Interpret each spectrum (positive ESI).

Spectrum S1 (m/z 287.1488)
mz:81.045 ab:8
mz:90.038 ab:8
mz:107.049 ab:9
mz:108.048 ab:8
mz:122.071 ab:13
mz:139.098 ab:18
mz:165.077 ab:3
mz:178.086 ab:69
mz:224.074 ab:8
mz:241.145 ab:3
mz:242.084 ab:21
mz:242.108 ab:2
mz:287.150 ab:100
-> Likely formula C15H18N4O2 ([M+H]+, ion C15H19N4O2+). A better scan would help confirm this. Estimated probability 0.81. RT 2.0 min.
Peaks: 287.150: C15H19N4O2+ (precursor); 241.145: C14H17N4+ loss of CH2O2; 178.086: C10H12NO2+; 139.098: C6H11N4+; 122.071: C6H8N3+; 107.049: C7H7O+; 81.045: C4H5N2+
Possible structures for C15H18N4O2 [M+H]+ (probability): 19% Cc1ncc(CNC(=O)C(O)Cc2ccccc2)c(N)n1 (in silico); 81% none of these

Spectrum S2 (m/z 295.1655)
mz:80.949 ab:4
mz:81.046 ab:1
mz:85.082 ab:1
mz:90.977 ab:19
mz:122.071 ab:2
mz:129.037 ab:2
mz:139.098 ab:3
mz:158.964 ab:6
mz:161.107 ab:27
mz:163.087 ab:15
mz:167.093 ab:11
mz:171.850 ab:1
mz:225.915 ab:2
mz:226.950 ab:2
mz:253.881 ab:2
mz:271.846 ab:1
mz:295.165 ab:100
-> Tentative composition C15H23N2O4+. This spectrum alone may not be enough to confirm it. RT 2.1 min.

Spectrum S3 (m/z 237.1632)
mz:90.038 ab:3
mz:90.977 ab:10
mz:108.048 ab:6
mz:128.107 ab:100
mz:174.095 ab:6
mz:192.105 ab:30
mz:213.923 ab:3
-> Candidate ion formulas, none certain: C10H25N2O2S+, score 0.76. If right, neutral C10H24N2O2S, [M+H]+. Assuming C10H25N2O2S+: main product ions: 192.105 C8H18NO2S+, 174.095 C8H16NOS+, 128.107 C7H14NO+, 108.048 C3H10NOS+. Neutral losses: C2H7N to 192.105. RT 2.2 min.

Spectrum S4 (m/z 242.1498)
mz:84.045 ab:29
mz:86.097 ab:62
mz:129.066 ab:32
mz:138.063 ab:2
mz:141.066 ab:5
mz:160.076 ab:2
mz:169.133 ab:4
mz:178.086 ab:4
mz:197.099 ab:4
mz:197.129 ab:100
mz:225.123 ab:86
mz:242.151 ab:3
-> Tentatively CC(C)CC1NC(=O)C(CCC(N)=O)NC1=O or a related isomer (C11H19N3O3, [M+H]+). Likely class: Carboxylic acids and derivatives. Estimated probability 0.64. RT 2.3 min.
Peaks: 242.151: C11H20N3O3+ (precursor); 225.123: C11H17N2O3+ loss of NH3; 197.129: C10H17N2O2+ loss of CH3NO; 178.086: C10H12NO2+ loss of CH8N2O; 141.066: C6H9N2O2+; 129.066: C5H9N2O2+; 86.097: C5H12N+; 84.045: C4H6NO+
Possible structures for C11H19N3O3 [M+H]+ (probability): 64% CC(C)CC1NC(=O)C(CCC(N)=O)NC1=O; 3% 3-(5-butan-2-yl-3,6-dioxopiperazin-2-yl)propanamide, CCC(C)C1NC(=O)C(CCC(N)=O)NC1=O (in silico); 33% none of these

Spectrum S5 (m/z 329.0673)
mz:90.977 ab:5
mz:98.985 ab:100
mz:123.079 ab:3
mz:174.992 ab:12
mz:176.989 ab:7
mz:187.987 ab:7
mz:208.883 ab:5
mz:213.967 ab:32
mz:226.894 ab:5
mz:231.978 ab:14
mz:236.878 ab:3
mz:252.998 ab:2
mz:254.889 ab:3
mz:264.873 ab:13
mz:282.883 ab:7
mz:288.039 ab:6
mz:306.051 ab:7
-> Reads as inorganic or metal-containing ion. Estimated probability 0.80. RT 2.3 min.

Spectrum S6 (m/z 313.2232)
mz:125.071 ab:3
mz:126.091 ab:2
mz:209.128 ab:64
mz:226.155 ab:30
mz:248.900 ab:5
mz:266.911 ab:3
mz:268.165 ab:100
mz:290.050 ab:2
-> Candidate ion formulas, none certain: C15H29N4O3+, score 0.67. If right, neutral C15H28N4O3, [M+H]+. Assuming C15H29N4O3+: assigned ions: 268.165 C13H22N3O3+, 226.155 C11H20N3O2+, 209.128 C11H17N2O2+. Neutral losses: C2H7N to 268.165. RT 2.3 min.

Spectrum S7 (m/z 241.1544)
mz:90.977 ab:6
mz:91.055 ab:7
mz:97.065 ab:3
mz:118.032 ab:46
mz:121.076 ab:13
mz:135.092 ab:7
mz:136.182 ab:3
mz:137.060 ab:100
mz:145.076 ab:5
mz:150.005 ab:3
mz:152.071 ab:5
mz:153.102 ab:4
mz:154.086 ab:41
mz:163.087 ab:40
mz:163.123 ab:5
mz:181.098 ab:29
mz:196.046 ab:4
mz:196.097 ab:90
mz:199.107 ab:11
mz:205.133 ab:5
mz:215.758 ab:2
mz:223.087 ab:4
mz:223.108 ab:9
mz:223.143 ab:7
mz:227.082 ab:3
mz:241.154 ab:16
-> Likely formula C12H17NO3 ([M+NH4]+, ion C12H21N2O3+). Likely class: Phenols. Estimated probability 0.76. RT 2.4 min.
Peaks: 241.154: C12H21N2O3+ (precursor); 223.143: C12H19N2O2+ loss of H2O; 205.133: C12H17N2O+ loss of 2 H2O; 199.107: C9H15N2O3+ loss of C3H6; 196.097: C10H14NO3+ loss of C2H7N; 181.098: C9H13N2O2+ loss of C3H8O; 163.123: C10H15N2+ loss of C2H6O3; 163.087: C9H11N2O+ loss of C3H10O2; 154.086: C8H12NO2+ loss of C4H9NO; 153.102: C8H13N2O+ loss of C4H8O2; 152.071: C8H10NO2+ loss of C4H11NO; 145.076: C9H9N2+ loss of C3H12O3; 137.060: C8H9O2+; 135.092: C8H11N2+; 121.076: C7H9N2+; 91.055: C7H7+
Possible structures for C12H17NO3 [M+NH4]+ (probability): 15% N-[2-(3,4-dihydroxyphenyl)ethyl]butanamide, CCCC(=O)NCCc1ccc(O)c(O)c1 (in silico); 85% none of these

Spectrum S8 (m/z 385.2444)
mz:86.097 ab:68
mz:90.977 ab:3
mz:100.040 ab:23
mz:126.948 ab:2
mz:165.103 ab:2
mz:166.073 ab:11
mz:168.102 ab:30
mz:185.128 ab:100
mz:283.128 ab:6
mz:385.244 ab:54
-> Tentative composition C18H33N4O5+. Estimated probability 0.68. RT 2.4 min.
Peaks: 385.244: C18H33N4O5+ (precursor); 283.128: C13H19N2O5+; 185.128: C9H17N2O2+; 168.102: C9H14NO2+; 100.040: C4H6NO2+; 86.097: C5H12N+

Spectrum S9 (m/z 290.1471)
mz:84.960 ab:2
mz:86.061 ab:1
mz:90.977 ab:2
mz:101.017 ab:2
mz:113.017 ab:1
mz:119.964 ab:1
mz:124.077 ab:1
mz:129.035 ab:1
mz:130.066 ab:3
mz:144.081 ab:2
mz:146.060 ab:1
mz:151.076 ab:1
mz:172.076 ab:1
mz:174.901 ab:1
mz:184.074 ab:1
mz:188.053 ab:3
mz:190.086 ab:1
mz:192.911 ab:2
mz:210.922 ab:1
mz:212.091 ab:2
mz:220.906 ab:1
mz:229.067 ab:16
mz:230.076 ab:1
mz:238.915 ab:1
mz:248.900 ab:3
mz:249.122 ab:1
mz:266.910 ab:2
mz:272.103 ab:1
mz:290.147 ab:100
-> The ion is C13H21N3NaO3+. Another ion of the same compound would help confirm this. RT 2.4 min.

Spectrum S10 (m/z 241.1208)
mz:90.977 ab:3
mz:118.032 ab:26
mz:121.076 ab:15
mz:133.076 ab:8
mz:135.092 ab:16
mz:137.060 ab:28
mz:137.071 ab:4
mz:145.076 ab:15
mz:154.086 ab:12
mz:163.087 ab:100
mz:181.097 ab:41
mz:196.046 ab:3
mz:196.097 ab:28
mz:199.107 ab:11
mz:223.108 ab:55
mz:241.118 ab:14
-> Small ions: 135.092 C8H11N2+, 133.076 C8H9N2+, 121.076 C7H9N2+. RT 2.5 min.

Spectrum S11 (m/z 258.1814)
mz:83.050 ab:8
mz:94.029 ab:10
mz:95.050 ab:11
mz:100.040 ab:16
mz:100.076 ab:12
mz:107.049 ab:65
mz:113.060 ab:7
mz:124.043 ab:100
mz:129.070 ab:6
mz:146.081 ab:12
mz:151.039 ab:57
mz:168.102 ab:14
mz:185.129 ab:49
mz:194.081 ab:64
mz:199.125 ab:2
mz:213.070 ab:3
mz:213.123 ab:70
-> Neutral losses: C2H7N to 213.123. Small ions: 146.081 C6H12NO3+, 107.049 C7H7O+, 100.076 C5H10NO+, 100.040 C4H6NO2+, 95.050 C6H7O+, 94.029 C5H4NO+, 83.050 C5H7O+. RT 2.6 min.

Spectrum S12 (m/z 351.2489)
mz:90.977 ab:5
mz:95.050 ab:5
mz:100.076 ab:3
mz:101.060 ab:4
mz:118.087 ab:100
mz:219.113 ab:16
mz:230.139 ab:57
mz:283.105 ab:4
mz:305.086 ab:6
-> Candidate ion formulas, none certain: C16H35N2O6+, score 0.13. Small ions: 118.087 C5H12NO2+, 95.050 C6H7O+. RT 2.6 min.

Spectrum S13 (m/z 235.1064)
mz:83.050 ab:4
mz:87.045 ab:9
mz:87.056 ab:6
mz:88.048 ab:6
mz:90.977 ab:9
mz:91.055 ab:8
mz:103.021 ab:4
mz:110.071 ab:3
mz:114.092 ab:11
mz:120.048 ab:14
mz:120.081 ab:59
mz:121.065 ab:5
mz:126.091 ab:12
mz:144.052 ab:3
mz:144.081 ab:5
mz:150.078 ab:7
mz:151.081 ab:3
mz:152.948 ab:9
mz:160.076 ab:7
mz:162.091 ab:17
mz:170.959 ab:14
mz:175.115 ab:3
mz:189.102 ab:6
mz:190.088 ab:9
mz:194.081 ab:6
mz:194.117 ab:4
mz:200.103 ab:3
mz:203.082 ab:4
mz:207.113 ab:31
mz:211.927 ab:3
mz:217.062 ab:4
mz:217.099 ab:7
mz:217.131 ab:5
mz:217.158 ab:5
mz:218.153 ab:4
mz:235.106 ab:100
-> Tentative composition C10H16N2NaO3+. Another ion of the same compound would help confirm this. Estimated probability 0.59. RT 2.6 min.
Peaks: 235.106: C10H16N2NaO3+ (precursor); 194.081: C10H12NO3+ loss of H4NNa; 162.091: C10H12NO+ loss of H4NNaO2; 160.076: C10H10NO+ loss of H6NNaO2; 144.081: C10H10N+ loss of H6NNaO3; 126.091: C7H12NO+; 121.065: C8H9O+; 120.081: C8H10N+; 114.092: C6H12NO+; 91.055: C7H7+; 87.056: C3H7N2O+; 87.045: C4H7O2+; 83.050: C5H7O+

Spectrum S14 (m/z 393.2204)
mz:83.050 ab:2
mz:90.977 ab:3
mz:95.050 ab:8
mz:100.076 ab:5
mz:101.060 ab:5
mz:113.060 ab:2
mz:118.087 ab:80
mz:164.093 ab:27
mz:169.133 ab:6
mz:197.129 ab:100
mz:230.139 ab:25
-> Small ions: 118.087 C5H12NO2+, 100.076 C5H10NO+, 95.050 C6H7O+. RT 2.6 min.

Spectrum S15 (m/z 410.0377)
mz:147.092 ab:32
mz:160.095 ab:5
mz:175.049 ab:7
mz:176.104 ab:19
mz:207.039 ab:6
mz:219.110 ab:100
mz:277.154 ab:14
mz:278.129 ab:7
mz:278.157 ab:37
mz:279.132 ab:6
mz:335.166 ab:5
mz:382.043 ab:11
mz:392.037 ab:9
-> Neutral losses: CO to 382.043. Small ions: 147.092 C9H11N2+. RT 2.7 min.

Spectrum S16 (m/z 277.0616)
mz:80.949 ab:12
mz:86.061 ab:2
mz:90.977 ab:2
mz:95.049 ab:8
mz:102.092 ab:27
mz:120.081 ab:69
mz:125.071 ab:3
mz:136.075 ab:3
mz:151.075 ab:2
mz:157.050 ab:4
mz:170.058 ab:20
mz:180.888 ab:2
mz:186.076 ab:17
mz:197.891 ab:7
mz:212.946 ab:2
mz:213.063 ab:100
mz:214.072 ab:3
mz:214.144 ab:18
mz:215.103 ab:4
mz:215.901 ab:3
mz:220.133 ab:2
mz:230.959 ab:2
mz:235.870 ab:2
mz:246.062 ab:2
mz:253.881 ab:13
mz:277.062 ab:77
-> Small ions: 102.092 C5H12NO+, 95.049 C6H7O+. RT 2.7 min.

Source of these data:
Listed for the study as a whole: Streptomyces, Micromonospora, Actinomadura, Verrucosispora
MS platform: Q Exactive
Sample metadata: extract: ethyl acetate; method: Q Exactive, C18, positive mode; strain: PTE-028; time: 7 days; medium: medium A1; material: bacterial culture crude extract
Data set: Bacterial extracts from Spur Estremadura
